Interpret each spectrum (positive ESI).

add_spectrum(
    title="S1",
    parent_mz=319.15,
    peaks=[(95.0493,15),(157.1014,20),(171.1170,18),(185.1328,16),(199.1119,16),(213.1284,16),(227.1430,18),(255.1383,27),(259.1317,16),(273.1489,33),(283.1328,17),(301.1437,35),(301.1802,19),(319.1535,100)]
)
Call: Low-mass fragments fit 95.0493 C6H7O+. tR 5.6 min.

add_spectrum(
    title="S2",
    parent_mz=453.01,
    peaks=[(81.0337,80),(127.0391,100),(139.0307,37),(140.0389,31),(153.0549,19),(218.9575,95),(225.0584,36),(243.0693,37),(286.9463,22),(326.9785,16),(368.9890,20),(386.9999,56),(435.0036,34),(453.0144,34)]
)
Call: Low-mass fragments fit 153.0549 C8H9O3+, 127.0391 C6H7O3+, 81.0337 C5H5O+. tR 5.6 min.

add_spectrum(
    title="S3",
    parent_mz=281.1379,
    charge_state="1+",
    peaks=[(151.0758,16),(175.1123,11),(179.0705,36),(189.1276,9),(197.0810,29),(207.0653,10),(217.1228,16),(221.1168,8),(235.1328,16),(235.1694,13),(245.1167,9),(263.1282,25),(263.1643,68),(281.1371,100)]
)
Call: Low-mass fragments fit 151.0758 C9H11O2+. tR 5.6 min.

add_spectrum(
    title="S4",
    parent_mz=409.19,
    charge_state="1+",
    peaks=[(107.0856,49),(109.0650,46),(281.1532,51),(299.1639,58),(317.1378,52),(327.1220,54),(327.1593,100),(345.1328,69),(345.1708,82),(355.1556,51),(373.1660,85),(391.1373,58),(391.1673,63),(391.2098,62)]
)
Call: Reads as calcium adduct ion (CaC17H36NO5Cl+). tR 5.5 min.

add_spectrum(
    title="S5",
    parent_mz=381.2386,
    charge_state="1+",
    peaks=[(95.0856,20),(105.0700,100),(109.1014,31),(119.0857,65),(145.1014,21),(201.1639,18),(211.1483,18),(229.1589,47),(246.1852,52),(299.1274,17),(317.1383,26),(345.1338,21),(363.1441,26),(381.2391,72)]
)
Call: Low-mass fragments fit 119.0857 C9H11+, 109.1014 C8H13+, 105.0700 C8H9+, 95.0856 C7H11+. tR 5.3 min.

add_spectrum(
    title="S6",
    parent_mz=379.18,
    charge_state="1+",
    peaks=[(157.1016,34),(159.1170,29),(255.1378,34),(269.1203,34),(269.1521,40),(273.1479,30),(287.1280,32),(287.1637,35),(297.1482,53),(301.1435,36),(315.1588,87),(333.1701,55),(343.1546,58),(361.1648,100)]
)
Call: Reads as calcium adduct ion (CaC16H34NO4Cl+). tR 5.8 min.

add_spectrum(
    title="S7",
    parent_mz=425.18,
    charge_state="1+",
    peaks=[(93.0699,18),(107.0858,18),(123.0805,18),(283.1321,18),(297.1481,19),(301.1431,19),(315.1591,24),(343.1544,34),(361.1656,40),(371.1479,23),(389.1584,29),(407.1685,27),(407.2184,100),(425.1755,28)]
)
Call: Low-mass fragments fit 123.0805 C8H11O+, 107.0858 C8H11+, 93.0699 C7H9+. tR 5.7 min.

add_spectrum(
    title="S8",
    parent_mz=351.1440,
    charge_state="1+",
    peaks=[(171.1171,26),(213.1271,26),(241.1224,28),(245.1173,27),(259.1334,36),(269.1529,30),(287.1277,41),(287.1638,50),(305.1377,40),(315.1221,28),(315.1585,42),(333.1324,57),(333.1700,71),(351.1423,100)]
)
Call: Low-mass fragments fit 171.1171 C13H15+. tR 5.8 min.

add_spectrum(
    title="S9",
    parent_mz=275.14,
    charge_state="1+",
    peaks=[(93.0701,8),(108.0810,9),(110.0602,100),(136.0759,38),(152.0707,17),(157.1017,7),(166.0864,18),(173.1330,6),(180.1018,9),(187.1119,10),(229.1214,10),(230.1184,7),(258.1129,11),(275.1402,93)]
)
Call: Low-mass fragments fit 173.1330 C13H17+, 152.0707 C8H10NO2+, 136.0759 C8H10NO+, 110.0602 C6H8NO+, 108.0810 C7H10N+, 93.0701 C7H9+. Possible markers: 136.0759 (tyrosine immonium). tR 5.3 min.

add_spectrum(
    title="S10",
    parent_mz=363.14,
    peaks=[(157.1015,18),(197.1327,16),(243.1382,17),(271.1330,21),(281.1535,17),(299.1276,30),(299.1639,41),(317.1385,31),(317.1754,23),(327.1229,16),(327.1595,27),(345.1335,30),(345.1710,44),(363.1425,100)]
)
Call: Unknown. tR 5.5 min.

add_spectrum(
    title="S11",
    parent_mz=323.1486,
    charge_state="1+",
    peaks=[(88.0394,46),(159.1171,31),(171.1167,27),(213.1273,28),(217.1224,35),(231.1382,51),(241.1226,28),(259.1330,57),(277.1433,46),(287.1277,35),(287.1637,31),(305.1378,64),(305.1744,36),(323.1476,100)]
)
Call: Low-mass fragments fit 171.1167 C13H15+, 159.1171 C12H15+, 88.0394 C3H6NO2+. tR 5.5 min.

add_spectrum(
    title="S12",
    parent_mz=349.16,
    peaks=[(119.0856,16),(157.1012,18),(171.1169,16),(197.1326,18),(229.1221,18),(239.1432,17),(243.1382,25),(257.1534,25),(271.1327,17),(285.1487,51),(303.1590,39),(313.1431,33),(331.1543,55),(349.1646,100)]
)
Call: Reads as calcium adduct ion (CaC14H31NO4S+). tR 5.9 min.

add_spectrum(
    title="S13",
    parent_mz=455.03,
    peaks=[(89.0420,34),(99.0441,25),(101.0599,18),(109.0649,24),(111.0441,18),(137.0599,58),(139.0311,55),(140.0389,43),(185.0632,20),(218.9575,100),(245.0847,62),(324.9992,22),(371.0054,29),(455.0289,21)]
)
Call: Low-mass fragments fit 111.0441 C6H7O2+, 109.0649 C7H9O+, 101.0599 C5H9O2+, 99.0441 C5H7O2+. tR 5.9 min.

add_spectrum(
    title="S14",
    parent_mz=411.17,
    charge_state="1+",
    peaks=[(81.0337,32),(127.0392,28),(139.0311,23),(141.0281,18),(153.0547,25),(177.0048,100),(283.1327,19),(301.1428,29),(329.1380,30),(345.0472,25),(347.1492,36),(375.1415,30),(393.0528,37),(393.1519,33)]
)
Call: Reads as calcium adduct ion (CaC16H34NO6Cl+). A better scan would help confirm this. tR 5.4 min.

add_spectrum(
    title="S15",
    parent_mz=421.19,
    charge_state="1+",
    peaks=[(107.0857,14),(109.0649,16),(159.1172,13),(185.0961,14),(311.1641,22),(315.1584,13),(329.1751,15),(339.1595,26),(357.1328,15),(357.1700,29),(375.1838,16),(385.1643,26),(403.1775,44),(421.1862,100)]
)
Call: Low-mass fragments fit 159.1172 C12H15+, 109.0649 C7H9O+, 107.0857 C8H11+. tR 5.7 min.

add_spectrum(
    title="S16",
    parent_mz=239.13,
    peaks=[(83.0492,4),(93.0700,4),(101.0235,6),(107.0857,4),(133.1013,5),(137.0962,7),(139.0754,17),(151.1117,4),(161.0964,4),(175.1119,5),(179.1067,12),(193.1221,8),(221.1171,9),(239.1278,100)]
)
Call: Low-mass fragments fit 107.0857 C8H11+, 93.0700 C7H9+. tR 5.5 min.

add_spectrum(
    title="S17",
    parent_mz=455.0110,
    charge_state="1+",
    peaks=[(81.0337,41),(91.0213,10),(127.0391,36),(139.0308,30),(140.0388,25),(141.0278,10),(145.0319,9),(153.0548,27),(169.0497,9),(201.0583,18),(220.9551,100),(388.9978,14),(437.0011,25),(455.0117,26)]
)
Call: Low-mass fragments fit 169.0497 C8H9O4+, 153.0548 C8H9O3+, 127.0391 C6H7O3+, 81.0337 C5H5O+. tR 5.4 min.

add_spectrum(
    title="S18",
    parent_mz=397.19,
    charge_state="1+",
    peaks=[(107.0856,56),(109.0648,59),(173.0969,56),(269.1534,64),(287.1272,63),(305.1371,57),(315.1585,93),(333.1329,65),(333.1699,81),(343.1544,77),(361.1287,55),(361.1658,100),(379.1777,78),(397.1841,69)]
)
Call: Reads as calcium adduct ion (CaC16H36NO5Cl+). tR 5.7 min.

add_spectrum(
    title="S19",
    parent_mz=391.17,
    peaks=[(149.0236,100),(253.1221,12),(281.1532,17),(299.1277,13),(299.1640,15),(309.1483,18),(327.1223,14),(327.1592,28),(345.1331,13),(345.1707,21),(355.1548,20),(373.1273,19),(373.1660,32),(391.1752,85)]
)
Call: Reads as calcium adduct ion (CaC16H33NO5S+). tR 5.4 min.

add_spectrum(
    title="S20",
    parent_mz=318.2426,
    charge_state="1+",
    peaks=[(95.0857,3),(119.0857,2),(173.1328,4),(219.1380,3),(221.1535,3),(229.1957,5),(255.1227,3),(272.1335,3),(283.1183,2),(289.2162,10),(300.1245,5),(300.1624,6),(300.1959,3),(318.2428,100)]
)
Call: Low-mass fragments fit 173.1328 C13H17+, 119.0857 C9H11+, 95.0857 C7H11+. tR 5.4 min.

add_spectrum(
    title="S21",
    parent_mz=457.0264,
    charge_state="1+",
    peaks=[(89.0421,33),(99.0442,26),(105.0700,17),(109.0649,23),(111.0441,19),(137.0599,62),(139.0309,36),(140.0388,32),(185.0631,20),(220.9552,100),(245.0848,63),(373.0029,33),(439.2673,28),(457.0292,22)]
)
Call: Low-mass fragments fit 111.0441 C6H7O2+, 109.0649 C7H9O+, 105.0700 C8H9+, 99.0442 C5H7O2+. tR 5.9 min.

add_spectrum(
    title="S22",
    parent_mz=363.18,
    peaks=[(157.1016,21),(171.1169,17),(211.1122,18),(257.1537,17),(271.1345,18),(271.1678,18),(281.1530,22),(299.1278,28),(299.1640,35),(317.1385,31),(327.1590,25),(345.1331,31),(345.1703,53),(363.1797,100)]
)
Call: Low-mass fragments fit 171.1169 C13H15+. tR 5.7 min.

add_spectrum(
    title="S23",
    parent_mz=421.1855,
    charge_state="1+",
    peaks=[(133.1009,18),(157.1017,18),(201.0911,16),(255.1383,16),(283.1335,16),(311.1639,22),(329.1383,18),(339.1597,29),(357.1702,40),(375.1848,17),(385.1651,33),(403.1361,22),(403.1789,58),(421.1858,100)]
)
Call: No annotation. tR 5.6 min.

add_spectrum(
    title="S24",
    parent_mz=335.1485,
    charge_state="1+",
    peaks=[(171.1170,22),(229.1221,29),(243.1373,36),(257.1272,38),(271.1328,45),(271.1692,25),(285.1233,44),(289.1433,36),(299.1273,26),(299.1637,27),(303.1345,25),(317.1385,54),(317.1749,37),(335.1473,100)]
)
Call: Low-mass fragments fit 171.1170 C13H15+. tR 5.9 min.

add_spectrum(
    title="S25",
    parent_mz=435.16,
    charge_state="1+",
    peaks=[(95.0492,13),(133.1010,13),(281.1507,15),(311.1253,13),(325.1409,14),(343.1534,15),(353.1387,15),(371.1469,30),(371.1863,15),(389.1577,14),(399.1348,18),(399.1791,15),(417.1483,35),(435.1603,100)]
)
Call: Low-mass fragments fit 95.0492 C6H7O+. tR 5.4 min.

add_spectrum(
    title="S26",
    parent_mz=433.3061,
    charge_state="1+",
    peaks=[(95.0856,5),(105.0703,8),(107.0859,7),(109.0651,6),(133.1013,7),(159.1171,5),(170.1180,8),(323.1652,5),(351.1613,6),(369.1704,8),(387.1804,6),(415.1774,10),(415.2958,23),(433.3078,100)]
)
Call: Low-mass fragments fit 170.1180 C9H16NO2+, 159.1171 C12H15+, 109.0651 C7H9O+, 107.0859 C8H11+, 105.0703 C8H9+, 95.0856 C7H11+. tR 5.7 min.

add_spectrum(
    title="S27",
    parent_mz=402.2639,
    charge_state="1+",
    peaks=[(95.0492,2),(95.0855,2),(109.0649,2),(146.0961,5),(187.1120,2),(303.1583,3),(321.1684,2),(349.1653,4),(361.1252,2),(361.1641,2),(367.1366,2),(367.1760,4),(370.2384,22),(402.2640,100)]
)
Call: Low-mass fragments fit 146.0961 C10H12N+, 109.0649 C7H9O+, 95.0855 C7H11+, 95.0492 C6H7O+. tR 5.9 min.

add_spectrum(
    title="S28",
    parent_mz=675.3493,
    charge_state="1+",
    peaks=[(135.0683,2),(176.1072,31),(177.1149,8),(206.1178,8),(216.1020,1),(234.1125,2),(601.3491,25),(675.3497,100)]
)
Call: Not annotated. tR 5.7 min.

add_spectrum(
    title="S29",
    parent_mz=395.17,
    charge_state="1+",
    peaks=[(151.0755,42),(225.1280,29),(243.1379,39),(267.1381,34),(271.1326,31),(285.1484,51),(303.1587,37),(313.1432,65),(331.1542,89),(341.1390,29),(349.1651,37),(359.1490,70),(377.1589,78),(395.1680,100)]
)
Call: Unknown. tR 5.6 min.

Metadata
Source given for the study: environmental samples
Instrument: Q Exactive
Method: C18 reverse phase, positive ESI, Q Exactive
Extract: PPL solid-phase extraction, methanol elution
Latitude and longitude as deposited: 34.85 N, 121.48 W
Material: seawater dissolved organic matter
Title: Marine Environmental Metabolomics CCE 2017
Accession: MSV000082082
